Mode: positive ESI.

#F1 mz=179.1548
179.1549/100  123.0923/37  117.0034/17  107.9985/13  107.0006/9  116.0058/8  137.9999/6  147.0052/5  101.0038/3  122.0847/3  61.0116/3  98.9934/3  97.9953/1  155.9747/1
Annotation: Ion C11H19N2+, likely [M+H]+ of C11H18N2; structure open. Retention 527 s.

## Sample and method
Organism: Bifidobacterium longum
MS platform: Q Exactive
Method: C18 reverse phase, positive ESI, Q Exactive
Strain: ATCC 15697
Time: 18 h
Extract: methanol-water 4:1
Treatment: chemical mixture added
Dataset: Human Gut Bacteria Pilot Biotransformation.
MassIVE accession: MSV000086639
